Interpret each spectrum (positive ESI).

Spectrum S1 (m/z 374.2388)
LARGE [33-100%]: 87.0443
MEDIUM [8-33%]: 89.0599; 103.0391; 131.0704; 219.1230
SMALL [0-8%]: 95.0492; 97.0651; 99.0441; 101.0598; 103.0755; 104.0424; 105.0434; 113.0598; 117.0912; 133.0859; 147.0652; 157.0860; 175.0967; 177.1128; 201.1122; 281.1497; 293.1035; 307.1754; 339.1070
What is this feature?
Ion formula probably C15H36NO9+. Retention time: 208 s.
Peak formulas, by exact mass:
- 307.1754 C14H27O7+ loss of CH9NO2
- 175.0967 C8H15O4+
- 131.0704 C6H11O3+
- 113.0598 C6H9O2+
- 103.0391 C4H7O3+
- 89.0599 C4H9O2+
- 87.0443 C4H7O2+
Candidates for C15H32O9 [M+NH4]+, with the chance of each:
- 41% COC(O)COCCOCCOCCOCCOCCOCCO
- 59% other

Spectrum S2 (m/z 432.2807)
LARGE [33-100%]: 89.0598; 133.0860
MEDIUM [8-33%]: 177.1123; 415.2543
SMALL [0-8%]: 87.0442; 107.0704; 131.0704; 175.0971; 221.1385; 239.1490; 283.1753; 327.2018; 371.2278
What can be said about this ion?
Likely Nonaethylene glycol, OCCOCCOCCOCCOCCOCCOCCOCCOCCO (C18H38O10, [M+NH4]+). Class: Organooxygen compounds. Retention time: 209 s.
Peak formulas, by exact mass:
- 415.2543 C18H39O10+ loss of NH3
- 177.1123 C8H17O4+ (piece *CCOCCOCCOCCO)
- 89.0598 C4H9O2+ (piece *CCOCCO)
- 87.0442 C4H7O2+
Candidates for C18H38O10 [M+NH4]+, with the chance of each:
- 72% Nonaethylene glycol, OCCOCCOCCOCCOCCOCCOCCOCCOCCO
- 28% other

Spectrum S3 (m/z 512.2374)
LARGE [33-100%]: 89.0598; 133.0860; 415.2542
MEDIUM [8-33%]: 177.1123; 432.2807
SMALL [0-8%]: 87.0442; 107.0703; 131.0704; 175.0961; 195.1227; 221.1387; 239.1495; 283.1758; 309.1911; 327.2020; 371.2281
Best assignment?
Likely O=S(=O)(O)OCCOCCOCCOCCOCCOCCOCCOCCOCCO (C18H38O13S, [M+NH4]+). Retention time: 209 s.
Peak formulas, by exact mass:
- 415.2542 C18H39O10+ (piece *OCCOCCOCCOCCOCCOCCOCCOCCOCCO)
- 221.1387 C10H21O5+ (piece *CCOCCOCCOCCOCCO)
- 177.1123 C8H17O4+ (piece *CCOCCOCCOCCO)
- 89.0598 C4H9O2+ (piece *CCOCCO)
- 87.0442 C4H7O2+
Candidates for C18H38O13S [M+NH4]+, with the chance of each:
- 72% O=S(=O)(O)OCCOCCOCCOCCOCCOCCOCCOCCOCCO
- 28% other

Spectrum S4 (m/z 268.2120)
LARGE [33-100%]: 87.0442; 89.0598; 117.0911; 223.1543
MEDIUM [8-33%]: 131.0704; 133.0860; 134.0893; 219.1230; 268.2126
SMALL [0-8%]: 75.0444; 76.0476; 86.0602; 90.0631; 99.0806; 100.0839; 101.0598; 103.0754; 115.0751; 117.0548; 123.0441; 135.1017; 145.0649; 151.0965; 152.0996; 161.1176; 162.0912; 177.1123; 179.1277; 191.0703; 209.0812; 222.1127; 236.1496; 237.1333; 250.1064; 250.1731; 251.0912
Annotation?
Likely formula C12H26O5 ([M+NH4]+, ion C12H30NO5+). Retention time: 210 s.
Peak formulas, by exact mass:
- 268.2126 C12H30NO5+ precursor
- 223.1543 C10H23O5+ loss of C2H7N
- 131.0704 C6H11O3+
- 117.0911 C6H13O2+
- 117.0548 C5H9O3+
- 101.0598 C5H9O2+
- 99.0806 C6H11O+
- 89.0598 C4H9O2+
- 87.0442 C4H7O2+
- 75.0444 C3H7O2+

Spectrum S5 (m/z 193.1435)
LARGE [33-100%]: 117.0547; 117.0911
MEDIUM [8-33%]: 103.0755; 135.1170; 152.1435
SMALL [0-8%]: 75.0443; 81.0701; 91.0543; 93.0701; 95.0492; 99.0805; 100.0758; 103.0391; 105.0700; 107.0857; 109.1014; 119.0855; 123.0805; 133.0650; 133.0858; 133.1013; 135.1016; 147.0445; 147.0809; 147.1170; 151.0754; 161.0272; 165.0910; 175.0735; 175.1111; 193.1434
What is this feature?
Ion formula probably C9H21O4+. Some main peaks are unassigned, so the spectrum may be mixed. Retention time: 210 s.

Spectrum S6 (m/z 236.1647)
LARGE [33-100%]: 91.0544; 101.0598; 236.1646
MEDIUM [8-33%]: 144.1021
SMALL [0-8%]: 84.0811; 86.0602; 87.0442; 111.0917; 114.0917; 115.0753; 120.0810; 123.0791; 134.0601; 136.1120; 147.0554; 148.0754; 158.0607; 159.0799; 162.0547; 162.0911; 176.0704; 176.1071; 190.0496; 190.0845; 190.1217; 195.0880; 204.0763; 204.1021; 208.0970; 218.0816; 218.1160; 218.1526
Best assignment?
Composition C14H22NO2+; not identified further. Retention time: 211 s.
Peak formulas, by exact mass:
- 236.1646 C14H22NO2+ precursor
- 144.1021 C7H14NO2+ loss of C7H8
- 134.0601 C8H8NO+
- 101.0598 C5H9O2+
- 91.0544 C7H7+
Candidates, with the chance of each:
- 24% benzyl-(4-methoxy-4-oxobutyl)-dimethylazanium, COC(=O)CCC[N+](C)(C)Cc1ccccc1 as [M]+
- 5% 5-(1-phenylpropan-2-ylamino)pentanoic acid, CC(Cc1ccccc1)NCCCCC(=O)O as [M+H]+
- 71% other

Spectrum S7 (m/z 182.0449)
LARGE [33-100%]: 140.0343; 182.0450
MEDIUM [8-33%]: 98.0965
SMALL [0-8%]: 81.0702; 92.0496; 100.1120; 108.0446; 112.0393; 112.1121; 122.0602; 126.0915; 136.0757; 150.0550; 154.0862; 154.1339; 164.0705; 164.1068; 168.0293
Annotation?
Tentatively COC(=O)c1cccc(C(=O)O)n1 (C8H7NO4, [M+H]+). Class: Pyridines and derivatives. Retention time: 213 s.
Peak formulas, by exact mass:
- 182.0450 C8H8NO4+ precursor
- 168.0293 C7H6NO4+ loss of CH2
- 140.0343 C6H6NO3+ loss of C2H2O
Candidates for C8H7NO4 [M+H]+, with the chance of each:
- 70% COC(=O)c1cccc(C(=O)O)n1
- 30% other

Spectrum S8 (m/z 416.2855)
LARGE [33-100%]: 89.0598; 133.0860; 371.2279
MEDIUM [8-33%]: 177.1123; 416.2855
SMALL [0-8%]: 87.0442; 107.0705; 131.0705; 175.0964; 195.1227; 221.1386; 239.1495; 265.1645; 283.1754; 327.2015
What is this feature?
Likely formula C18H38O9 ([M+NH4]+, ion C18H42NO9+). Retention time: 213 s.
Peak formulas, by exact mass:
- 416.2855 C18H42NO9+ precursor
- 371.2279 C16H35O9+ loss of C2H7N
- 327.2015 C14H31O8+ loss of C4H11NO
- 283.1754 C12H27O7+
- 221.1386 C10H21O5+
- 177.1123 C8H17O4+
- 89.0598 C4H9O2+
Candidates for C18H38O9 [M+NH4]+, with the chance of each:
- 41% 3,6,9,12,15,18,21,24-octaoxahexacosan-1-ol, CCOCCOCCOCCOCCOCCOCCOCCOCCO
- 59% other

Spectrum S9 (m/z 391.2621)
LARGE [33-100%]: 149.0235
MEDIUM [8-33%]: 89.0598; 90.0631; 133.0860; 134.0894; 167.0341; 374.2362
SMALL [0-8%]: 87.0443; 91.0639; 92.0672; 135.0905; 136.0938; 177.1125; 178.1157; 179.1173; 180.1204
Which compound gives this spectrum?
Neutral losses: NH3 to 374.2362. Ranked ion formulas (unconfirmed): C19H39N2O4S+ (59% of fragment height). Top candidate: [M+H]+ of C19H38N2O4S. Under C19H39N2O4S+: fragments: 374.2362 C19H36NO4S+, 167.0341 C8H7O4+, 149.0235 C8H5O3+. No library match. Retention time: 214 s.

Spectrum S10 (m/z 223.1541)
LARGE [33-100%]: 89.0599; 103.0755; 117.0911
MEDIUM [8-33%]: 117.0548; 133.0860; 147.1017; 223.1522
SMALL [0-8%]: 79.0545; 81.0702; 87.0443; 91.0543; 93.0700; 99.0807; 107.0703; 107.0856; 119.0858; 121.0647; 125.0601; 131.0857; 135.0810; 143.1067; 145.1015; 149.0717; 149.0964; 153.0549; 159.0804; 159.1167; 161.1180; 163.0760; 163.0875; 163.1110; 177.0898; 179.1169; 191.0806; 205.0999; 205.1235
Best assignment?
Tentatively 3,6,9,12-Tetraoxatetradecan-1-ol, CCOCCOCCOCCOCCO (C10H22O5, [M+H]+). Class: Organooxygen compounds. Retention time: 214 s.
Peak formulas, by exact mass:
- 223.1522 C10H23O5+ precursor
- 147.1017 C7H15O3+ loss of C3H8O2
- 135.0810 C9H11O+ loss of CH12O4
- 125.0601 C7H9O2+ loss of C3H14O3
- 117.0911 C6H13O2+
- 117.0548 C5H9O3+
- 107.0856 C8H11+
- 103.0755 C5H11O2+
- 99.0807 C6H11O+
- 89.0599 C4H9O2+
- 87.0443 C4H7O2+
- 81.0702 C6H9+
Candidates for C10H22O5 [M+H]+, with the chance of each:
- 54% 3,6,9,12-Tetraoxatetradecan-1-ol, CCOCCOCCOCCOCCO
- 46% other

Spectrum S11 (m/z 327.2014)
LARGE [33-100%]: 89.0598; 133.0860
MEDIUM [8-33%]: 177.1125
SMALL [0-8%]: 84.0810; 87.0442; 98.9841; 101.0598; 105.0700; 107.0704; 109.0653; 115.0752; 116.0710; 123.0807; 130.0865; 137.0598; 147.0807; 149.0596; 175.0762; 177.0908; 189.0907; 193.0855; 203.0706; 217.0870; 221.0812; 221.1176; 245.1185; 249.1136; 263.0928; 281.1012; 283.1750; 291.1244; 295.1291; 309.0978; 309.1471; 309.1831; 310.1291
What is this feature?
Tentatively heptaethylene glycol, OCCOCCOCCOCCOCCOCCOCCO or a related isomer (C14H30O8, [M+H]+). Retention time: 215 s.
Peak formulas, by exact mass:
- 177.1125 C8H17O4+
- 115.0752 C6H11O2+
- 89.0598 C4H9O2+
Candidates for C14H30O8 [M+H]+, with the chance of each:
- 14% heptaethylene glycol, OCCOCCOCCOCCOCCOCCOCCO
- 86% other

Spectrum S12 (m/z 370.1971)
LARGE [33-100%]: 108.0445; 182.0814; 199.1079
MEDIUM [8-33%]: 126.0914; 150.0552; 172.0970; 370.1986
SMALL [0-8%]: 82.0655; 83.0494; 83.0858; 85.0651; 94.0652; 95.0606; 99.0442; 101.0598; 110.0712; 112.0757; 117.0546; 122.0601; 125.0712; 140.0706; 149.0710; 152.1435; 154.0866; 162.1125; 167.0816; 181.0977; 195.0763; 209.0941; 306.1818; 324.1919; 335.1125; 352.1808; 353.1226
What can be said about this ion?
Ion formula probably C17H28N3O6+. Retention time: 215 s.
Peak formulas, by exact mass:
- 370.1986 C17H28N3O6+ precursor
- 324.1919 C16H26N3O4+ loss of CH2O2
- 199.1079 C9H15N2O3+
- 182.0814 C9H12NO3+
- 181.0977 C9H13N2O2+
- 172.0970 C8H14NO3+
- 167.0816 C8H11N2O2+
- 150.0552 C8H8NO2+
- 126.0914 C7H12NO+
- 122.0601 C7H8NO+
- 108.0445 C6H6NO+

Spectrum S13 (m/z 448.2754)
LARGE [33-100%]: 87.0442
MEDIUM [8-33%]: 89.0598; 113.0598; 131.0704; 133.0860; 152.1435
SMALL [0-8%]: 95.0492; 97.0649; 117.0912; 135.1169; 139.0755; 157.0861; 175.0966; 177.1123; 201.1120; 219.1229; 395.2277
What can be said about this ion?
Ion formula probably C18H42NO11+. Retention time: 216 s.
Peak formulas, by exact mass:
- 395.2277 C18H35O9+ loss of 2 H2O + NH3
- 219.1229 C10H19O5+
- 175.0966 C8H15O4+
- 152.1435 C10H18N+
- 135.1169 C10H15+
- 131.0704 C6H11O3+
- 113.0598 C6H9O2+
- 95.0492 C6H7O+
- 89.0598 C4H9O2+
- 87.0442 C4H7O2+

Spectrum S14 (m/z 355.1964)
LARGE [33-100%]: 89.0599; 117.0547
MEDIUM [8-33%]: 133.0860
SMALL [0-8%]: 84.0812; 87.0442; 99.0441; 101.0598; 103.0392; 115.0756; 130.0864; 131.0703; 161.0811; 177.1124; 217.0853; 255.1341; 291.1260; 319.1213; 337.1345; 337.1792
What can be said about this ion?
Tentatively COC(=O)COCCOCCOCCOCCOCCOCCO (C15H30O9, [M+H]+). Class: Carboxylic acids and derivatives. Retention time: 216 s.
Peak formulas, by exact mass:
- 161.0811 C7H13O4+
- 117.0547 C5H9O3+
- 89.0599 C4H9O2+
Candidates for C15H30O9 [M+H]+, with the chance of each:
- 61% COC(=O)COCCOCCOCCOCCOCCOCCO
- 39% other

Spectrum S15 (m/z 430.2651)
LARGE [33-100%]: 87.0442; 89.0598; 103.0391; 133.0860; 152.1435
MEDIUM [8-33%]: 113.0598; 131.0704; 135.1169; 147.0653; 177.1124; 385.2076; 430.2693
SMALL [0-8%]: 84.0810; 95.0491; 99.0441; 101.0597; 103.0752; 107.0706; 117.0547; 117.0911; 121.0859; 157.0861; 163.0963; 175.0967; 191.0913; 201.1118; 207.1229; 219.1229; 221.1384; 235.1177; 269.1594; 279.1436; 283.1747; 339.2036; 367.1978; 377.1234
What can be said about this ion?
Ion formula probably C18H40NO10+. Retention time: 217 s.
Peak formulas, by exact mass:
- 430.2693 C18H40NO10+ precursor
- 385.2076 C16H33O10+ loss of C2H7N
- 235.1177 C10H19O6+
- 191.0913 C8H15O5+
- 177.1124 C8H17O4+
- 175.0967 C8H15O4+
- 152.1435 C10H18N+
- 147.0653 C6H11O4+
- 135.1169 C10H15+
- 131.0704 C6H11O3+
- 113.0598 C6H9O2+
- 103.0391 C4H7O3+
- 89.0598 C4H9O2+
- 87.0442 C4H7O2+

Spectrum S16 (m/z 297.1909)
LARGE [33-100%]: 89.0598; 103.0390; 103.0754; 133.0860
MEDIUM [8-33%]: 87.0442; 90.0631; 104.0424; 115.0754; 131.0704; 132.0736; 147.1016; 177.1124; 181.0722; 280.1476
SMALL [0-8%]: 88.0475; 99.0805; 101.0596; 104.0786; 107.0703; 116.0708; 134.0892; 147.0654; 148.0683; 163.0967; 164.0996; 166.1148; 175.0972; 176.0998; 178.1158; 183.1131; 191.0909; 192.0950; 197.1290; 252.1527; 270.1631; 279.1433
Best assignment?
Tentatively hexaethylene glycol monomethyl ether, COCCOCCOCCOCCOCCOCCO (C13H28O7, [M+H]+). Class: Organooxygen compounds. Retention time: 218 s.
Peak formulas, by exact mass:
- 177.1124 C8H17O4+
- 147.1016 C7H15O3+
- 147.0654 C6H11O4+
- 131.0704 C6H11O3+
- 115.0754 C6H11O2+
- 103.0754 C5H11O2+
- 103.0390 C4H7O3+
- 89.0598 C4H9O2+
- 87.0442 C4H7O2+
Candidates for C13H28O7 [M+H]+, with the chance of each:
- 53% hexaethylene glycol monomethyl ether, COCCOCCOCCOCCOCCOCCO
- 47% other

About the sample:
Source given for the study: environmental samples
Acquired on: Q Exactive
Preparation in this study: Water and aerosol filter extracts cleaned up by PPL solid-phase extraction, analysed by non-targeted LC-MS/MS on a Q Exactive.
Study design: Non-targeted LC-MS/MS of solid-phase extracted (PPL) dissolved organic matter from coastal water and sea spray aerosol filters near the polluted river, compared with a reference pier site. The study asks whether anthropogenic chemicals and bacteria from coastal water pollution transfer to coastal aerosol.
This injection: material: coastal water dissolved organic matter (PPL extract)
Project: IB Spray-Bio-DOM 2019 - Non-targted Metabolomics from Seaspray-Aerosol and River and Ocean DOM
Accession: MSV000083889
